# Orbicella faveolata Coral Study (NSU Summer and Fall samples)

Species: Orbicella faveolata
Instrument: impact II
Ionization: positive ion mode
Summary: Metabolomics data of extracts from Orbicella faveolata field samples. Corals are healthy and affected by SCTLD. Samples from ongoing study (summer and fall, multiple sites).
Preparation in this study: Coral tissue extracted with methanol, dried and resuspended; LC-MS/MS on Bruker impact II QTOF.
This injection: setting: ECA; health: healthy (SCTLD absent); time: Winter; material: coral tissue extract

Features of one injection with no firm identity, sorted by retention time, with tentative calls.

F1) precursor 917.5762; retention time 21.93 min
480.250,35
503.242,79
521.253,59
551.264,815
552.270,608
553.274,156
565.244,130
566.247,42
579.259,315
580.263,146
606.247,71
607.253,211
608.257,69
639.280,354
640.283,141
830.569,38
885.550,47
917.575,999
C56H77N4O7+; most likely C56H76N4O7 as [M+H]+. No structure assigned. Likely class: Tetrapyrroles and derivatives. This scan alone may not settle the call.
Possible structures for C56H76N4O7 [M+H]+ (probability): C=Cc1c(C)c2cc3nc(c4c5nc(cc6[nH]c(cc1[nH]2)c(C)c6CC)C(C)=C5C(=O)OC4(OC)C(=O)OC)C(CCC(=O)OCC=C(C)CCCC(C)CCCC(C)CCCC(C)C)C3C, p=29%; C=Cc1c2[nH]c(c1C)C=C1N=C(C(=C(O)C(=O)OC)C3=NC(=CC4=NC(=C2)C(C)=C4CC)C(C)=C3C(=O)OC)C(CCC(=O)OCC=C(C)CCCC(C)CCCC(C)CCCC(C)C)C1C, p=20%; none of these, p=51%
Peaks: 917.575 = C56H77N4O7+ (precursor); 885.550 = C55H73N4O6+; 639.280 = C36H39N4O7+; 607.253 = C35H35N4O6+; 606.247 = C37H36NO7+; 579.259 = C34H35N4O5+; 565.244 = C33H33N4O5+; 552.270 = C30H38N3O7+; 551.264 = C33H35N4O4+; 480.250 = C27H34N3O5+

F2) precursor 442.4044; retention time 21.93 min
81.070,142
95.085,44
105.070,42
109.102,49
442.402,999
Ion formula C30H52NO+; adduct and structure open. This scan alone may not settle the call.
Peaks: 442.402 = C30H52NO+ (precursor); 105.070 = C8H9+; 95.085 = C7H11+; 81.070 = C6H9+

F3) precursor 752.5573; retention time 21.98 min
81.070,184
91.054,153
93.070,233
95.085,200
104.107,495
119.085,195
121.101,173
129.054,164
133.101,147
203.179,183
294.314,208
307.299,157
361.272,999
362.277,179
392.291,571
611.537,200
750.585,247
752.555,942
Ion formula C43H79NO7P+; adduct and structure open. Likely class: Glycerophospholipids.
Peaks: 752.555 = C43H79NO7P+ (precursor); 392.291 = C20H43NO4P+; 307.299 = C21H39O+; 294.314 = C20H40N+; 203.179 = C15H23+; 133.101 = C10H13+; 129.054 = C6H9O3+; 121.101 = C9H13+; 119.085 = C9H11+; 104.107 = C5H14NO+; 95.085 = C7H11+; 93.070 = C7H9+; 91.054 = C7H7+; 81.070 = C6H9+

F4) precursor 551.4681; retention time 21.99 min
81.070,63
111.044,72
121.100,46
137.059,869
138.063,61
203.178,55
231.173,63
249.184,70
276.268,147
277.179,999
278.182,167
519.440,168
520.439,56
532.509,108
By mass alone: 111.044 C6H7O2+, 81.070 C6H9+.

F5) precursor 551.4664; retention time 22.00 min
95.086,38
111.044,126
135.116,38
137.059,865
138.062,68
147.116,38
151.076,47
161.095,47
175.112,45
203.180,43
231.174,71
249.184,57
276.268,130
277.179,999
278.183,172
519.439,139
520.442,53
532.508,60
Candidate ion formulas, none certain: C34H63O5+, score 0.81. If right, neutral C34H62O5, [M+H]+. Assuming C34H63O5+: peaks explained: 519.439 C33H59O4+, 277.179 C17H25O3+, 231.174 C16H23O+, 203.180 C15H23+, 175.112 C12H15O+, 151.076 C9H11O2+, 137.059 C8H9O2+, 111.044 C6H7O2+.

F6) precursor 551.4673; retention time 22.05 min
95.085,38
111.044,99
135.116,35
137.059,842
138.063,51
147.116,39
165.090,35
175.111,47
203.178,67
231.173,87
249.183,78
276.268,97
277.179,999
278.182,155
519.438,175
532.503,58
Candidate ion formulas, none certain: C34H63O5+, score 0.47. By mass alone: 111.044 C6H7O2+.

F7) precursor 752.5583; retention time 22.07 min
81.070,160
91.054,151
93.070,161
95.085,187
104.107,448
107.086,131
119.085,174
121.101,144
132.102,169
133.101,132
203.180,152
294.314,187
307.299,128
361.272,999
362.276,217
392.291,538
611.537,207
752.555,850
Ion formula C43H79NO7P+; adduct and structure open. Likely class: Glycerophospholipids.
Peaks: 752.555 = C43H79NO7P+ (precursor); 392.291 = C20H43NO4P+; 307.299 = C21H39O+; 203.180 = C15H23+; 133.101 = C10H13+; 132.102 = C6H14NO2+; 121.101 = C9H13+; 119.085 = C9H11+; 107.086 = C8H11+; 104.107 = C5H14NO+; 95.085 = C7H11+; 93.070 = C7H9+; 91.054 = C7H7+; 81.070 = C6H9+

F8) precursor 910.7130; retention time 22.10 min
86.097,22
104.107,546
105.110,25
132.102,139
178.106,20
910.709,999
Tentative composition C56H96NO8+.
Peaks: 910.709 = C56H96NO8+ (precursor); 132.102 = C6H14NO2+; 104.107 = C5H14NO+

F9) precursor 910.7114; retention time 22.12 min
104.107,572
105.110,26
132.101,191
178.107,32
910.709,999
Tentative composition C56H96NO8+.
Peaks: 910.709 = C56H96NO8+ (precursor); 178.107 = C7H16NO4+; 132.101 = C6H14NO2+; 104.107 = C5H14NO+

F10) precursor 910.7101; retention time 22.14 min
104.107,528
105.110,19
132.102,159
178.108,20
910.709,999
Tentative composition C56H96NO8+.
Peaks: 910.709 = C56H96NO8+ (precursor); 132.102 = C6H14NO2+; 104.107 = C5H14NO+

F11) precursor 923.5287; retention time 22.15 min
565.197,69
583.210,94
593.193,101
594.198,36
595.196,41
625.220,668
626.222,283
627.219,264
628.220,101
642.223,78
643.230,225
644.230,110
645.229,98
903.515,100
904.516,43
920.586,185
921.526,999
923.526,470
Tentative composition C55H72N4NaO7+. This ion alone may not settle the call.

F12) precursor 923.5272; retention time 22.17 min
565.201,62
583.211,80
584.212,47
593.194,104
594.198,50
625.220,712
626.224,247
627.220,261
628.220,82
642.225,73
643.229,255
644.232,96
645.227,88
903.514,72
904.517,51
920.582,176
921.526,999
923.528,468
Tentative composition C55H72N4NaO7+. This ion alone may not settle the call.

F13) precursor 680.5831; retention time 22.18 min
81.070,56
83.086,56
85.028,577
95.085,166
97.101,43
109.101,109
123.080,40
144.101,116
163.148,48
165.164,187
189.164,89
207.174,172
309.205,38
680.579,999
Candidate ion formulas, none certain: C41H78NO6+, score 0.44. By mass alone: 165.164 C12H21+, 163.148 C12H19+, 144.101 C7H14NO2+, 123.080 C8H11O+, 109.101 C8H13+, 97.101 C7H13+, 95.085 C7H11+, 85.028 C4H5O2+, 83.086 C6H11+, 81.070 C6H9+.

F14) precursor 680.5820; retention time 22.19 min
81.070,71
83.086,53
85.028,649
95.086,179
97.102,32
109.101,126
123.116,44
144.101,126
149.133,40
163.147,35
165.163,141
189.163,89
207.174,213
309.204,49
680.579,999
By mass alone: 165.163 C12H21+, 109.101 C8H13+, 95.086 C7H11+, 85.028 C4H5O2+, 83.086 C6H11+, 81.070 C6H9+.

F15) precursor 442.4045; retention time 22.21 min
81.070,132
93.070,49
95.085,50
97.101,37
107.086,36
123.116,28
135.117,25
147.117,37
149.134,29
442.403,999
Tentative composition C30H52NO+.
Peaks: 442.403 = C30H52NO+ (precursor); 147.117 = C11H15+; 135.117 = C10H15+; 107.086 = C8H11+; 97.101 = C7H13+; 95.085 = C7H11+; 93.070 = C7H9+; 81.070 = C6H9+
